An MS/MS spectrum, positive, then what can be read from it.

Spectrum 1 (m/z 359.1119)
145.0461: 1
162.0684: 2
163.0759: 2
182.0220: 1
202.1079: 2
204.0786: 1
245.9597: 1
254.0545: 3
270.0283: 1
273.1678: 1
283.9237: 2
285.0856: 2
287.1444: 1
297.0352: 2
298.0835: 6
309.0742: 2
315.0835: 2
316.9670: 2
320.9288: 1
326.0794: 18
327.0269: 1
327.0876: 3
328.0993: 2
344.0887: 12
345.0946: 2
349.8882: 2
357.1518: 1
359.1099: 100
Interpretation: [M+H]+ of C19H18O7; a weak lead is COc1ccc(-c2coc3cc(OC)c(O)c(OC)c3c2=O)cc1OC or something close to it. Estimated probability 0.51. Elutes at 4.0 min.
Peaks:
359.1099: C19H19O7+ precursor
327.0876: C18H15O6+ (CH4O lost)
315.0835: C17H15O6+ (C2H4O lost)
309.0742: C18H13O5+ (CH6O2 lost)
163.0759: C10H11O2+ (C9H8O5 lost)
Chance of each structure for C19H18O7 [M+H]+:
COc1ccc(-c2coc3cc(OC)c(O)c(OC)c3c2=O)cc1OC 25%
Belamcandin, COc1ccc(-c2coc3cc(OC)c(OC)c(O)c3c2=O)cc1OC 21%
COc1ccc(-c2coc3cc(O)c(OC)c(OC)c3c2=O)cc1OC (in silico) 5%
not listed 49%

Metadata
Organism or sample type: Citrus sinensis
Instrument: maXis 4G
Extract: ethanol (100%)
Material: leaf
Title: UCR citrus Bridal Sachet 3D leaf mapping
Tags: citrus, orange, HLB, greening, leaf
